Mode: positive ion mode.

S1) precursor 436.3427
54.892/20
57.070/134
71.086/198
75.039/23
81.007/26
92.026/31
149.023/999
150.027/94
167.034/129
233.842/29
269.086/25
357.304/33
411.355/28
C26H46NO4+; most likely C26H42O4 as [M+NH4]+. No structure assigned. Likely class: Benzene and substituted derivatives. (p = 0.91). Retention time: 9.1 min.
Peaks: m/z 167.034 C8H7O4+; m/z 149.023 C8H5O3+; m/z 71.086 C5H11+; m/z 57.070 C4H9+
Chance of each structure for C26H42O4 [M+NH4]+: Dinonyl phthalate, CCCCCCCCCOC(=O)c1ccccc1C(=O)OCCCCCCCCC, p=11%; Octyl decyl phthalate, CCCCCCCCCCOC(=O)c1ccccc1C(=O)OCCCCCCCC, p=5%; 1-O-heptyl 2-O-undecyl benzene-1,2-dicarboxylate, CCCCCCCCCCCOC(=O)c1ccccc1C(=O)OCCCCCCC, p=4%; bis(2-ethylheptyl) benzene-1,2-dicarboxylate, CCCCCC(CC)COC(=O)c1ccccc1C(=O)OCC(CC)CCCCC, p=3%; not listed, p=77%

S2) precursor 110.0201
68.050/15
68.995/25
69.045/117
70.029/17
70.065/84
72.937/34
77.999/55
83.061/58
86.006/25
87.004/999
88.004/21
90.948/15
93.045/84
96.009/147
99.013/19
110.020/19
Not annotated. Retention time: 11.8 min.

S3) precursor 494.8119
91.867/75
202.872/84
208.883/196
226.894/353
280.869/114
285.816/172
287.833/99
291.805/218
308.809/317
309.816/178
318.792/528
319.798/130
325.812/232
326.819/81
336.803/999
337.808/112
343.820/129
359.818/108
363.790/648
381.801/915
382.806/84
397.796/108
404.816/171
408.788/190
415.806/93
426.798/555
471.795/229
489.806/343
Likely inorganic or metal-containing ion. (p = 0.80). Retention time: 12.1 min.

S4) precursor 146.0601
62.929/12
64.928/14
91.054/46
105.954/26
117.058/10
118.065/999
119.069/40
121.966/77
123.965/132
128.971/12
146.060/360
The ion is C9H8NO+. This scan alone may not settle the call. (p = 0.98). Retention time: 2.9 min.
Peaks: m/z 146.060 C9H8NO+ precursor; m/z 118.065 C8H8N+ (CO lost); m/z 91.054 C7H7+ (C2HNO lost)

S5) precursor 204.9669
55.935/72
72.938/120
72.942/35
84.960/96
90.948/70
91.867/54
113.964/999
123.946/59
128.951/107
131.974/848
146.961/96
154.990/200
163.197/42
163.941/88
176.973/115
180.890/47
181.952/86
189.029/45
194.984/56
Likely inorganic or metal-containing ion. (p = 0.80). Retention time: 12.1 min.

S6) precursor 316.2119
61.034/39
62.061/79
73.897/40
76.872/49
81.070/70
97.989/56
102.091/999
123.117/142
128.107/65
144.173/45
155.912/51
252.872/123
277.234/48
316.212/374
C16H30NO5+; most likely C16H29NO5 as [M+H]+. No structure assigned. (p = 0.85). Retention time: 2.0 min.
Peaks: m/z 316.212 C16H30NO5+ precursor; m/z 128.107 C7H14NO+; m/z 123.117 C9H15+; m/z 102.091 C5H12NO+; m/z 81.070 C6H9+; m/z 62.061 C2H8NO+

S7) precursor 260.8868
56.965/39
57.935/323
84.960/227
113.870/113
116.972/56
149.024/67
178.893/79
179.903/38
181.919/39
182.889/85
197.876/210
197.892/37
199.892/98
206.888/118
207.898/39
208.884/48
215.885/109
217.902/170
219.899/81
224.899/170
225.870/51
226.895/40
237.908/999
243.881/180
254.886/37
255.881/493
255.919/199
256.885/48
Likely inorganic or metal-containing ion. (p = 0.80). Retention time: 12.0 min.

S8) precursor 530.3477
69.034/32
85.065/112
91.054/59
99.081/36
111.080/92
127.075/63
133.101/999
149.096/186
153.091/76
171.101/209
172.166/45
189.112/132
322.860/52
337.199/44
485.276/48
C31H48NO6+; most likely C31H44O6 as [M+NH4]+. No structure assigned. (p = 0.88). Retention time: 7.4 min.
Peaks: m/z 189.112 C9H17O4+; m/z 171.101 C9H15O3+; m/z 153.091 C9H13O2+; m/z 149.096 C10H13O+; m/z 133.101 C10H13+; m/z 127.075 C7H11O2+; m/z 111.080 C7H11O+; m/z 91.054 C7H7+; m/z 85.065 C5H9O+

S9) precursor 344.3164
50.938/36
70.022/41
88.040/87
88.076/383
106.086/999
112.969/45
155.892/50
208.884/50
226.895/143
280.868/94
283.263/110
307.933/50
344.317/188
Likely N,N-bis(2-hydroxyethyl)hexadecanamide, CCCCCCCCCCCCCCCC(=O)N(CCO)CCO or a close isomer (C20H41NO3, [M+H]+). Likely class: Fatty Acyls. (p = 0.75). Retention time: 7.1 min.
Peaks: m/z 344.317 C20H42NO3+ precursor; m/z 283.263 C18H35O2+ (C2H7NO lost); m/z 106.086 C4H12NO2+; m/z 88.076 C4H10NO+; m/z 88.040 C3H6NO2+
Chance of each structure for C20H41NO3 [M+H]+: N,N-bis(2-hydroxyethyl)hexadecanamide, CCCCCCCCCCCCCCCC(=O)N(CCO)CCO, p=75%; not listed, p=25%

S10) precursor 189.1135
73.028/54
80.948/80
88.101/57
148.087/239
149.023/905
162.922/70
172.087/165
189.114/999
The ion is C10H13N4+. This scan alone may not settle the call. Retention time: 11.9 min.

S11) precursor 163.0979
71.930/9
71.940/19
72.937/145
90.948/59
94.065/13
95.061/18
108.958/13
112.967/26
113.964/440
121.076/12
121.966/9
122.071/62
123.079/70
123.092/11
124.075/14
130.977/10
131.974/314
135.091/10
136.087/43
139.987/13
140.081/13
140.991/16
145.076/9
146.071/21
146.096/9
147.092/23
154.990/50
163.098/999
Ion formula probably C8H11N4+. Retention time: 11.8 min.

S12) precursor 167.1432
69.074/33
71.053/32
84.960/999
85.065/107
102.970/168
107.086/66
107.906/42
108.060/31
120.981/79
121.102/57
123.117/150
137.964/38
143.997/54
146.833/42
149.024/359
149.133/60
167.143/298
The ion is C11H19O+. This scan alone may not settle the call. Much of the strong signal is not assigned to this ion. Retention time: 4.2 min.

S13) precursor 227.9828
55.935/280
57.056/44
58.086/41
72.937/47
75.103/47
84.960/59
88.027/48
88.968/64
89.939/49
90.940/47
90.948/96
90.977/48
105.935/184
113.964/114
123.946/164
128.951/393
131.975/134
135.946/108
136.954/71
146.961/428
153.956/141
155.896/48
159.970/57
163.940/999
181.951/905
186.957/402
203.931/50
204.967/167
Likely inorganic or metal-containing ion. (p = 0.80). Retention time: 11.9 min.

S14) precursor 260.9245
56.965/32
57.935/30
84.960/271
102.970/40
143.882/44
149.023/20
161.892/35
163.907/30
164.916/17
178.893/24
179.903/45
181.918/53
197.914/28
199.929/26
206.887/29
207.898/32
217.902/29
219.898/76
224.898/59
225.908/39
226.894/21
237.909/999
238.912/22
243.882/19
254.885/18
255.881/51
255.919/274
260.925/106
Likely inorganic or metal-containing ion. (p = 0.80). Retention time: 12.0 min.

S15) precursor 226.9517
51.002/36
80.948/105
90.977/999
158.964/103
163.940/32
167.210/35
Probably not a sample metabolite as such: salt cluster ion, C3H3O6Na4+. (p = 0.97). Retention time: 11.9 min.

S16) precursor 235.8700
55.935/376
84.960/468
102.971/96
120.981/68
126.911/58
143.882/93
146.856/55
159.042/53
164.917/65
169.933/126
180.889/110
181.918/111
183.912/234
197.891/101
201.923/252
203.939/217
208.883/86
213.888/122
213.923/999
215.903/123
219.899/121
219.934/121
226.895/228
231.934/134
Likely inorganic or metal-containing ion. (p = 0.80). Retention time: 12.1 min.

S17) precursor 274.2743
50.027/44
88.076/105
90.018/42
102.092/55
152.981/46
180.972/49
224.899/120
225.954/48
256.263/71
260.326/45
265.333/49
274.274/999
The ion is C16H36NO2+. Retention time: 5.8 min.

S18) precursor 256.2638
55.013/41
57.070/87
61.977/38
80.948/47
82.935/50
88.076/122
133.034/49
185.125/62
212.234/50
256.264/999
C16H34NO+; most likely C16H33NO as [M+H]+. No structure assigned. Retention time: 7.6 min.

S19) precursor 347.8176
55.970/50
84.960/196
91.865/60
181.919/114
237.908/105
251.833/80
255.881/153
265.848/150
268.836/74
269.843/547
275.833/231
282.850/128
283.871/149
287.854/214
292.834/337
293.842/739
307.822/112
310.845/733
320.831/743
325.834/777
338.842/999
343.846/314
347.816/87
Likely inorganic or metal-containing ion. (p = 0.80). Retention time: 12.0 min.

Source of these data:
Source given for the study: Bacteria
Mass spectrometer: Q Exactive
Study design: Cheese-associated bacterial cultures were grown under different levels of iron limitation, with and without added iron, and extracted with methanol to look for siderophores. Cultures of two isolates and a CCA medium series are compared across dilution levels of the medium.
Strain: JB232
Data set: Cheese culture extracts 20190516
Keywords: cheese, bacteria, siderophore
MassIVE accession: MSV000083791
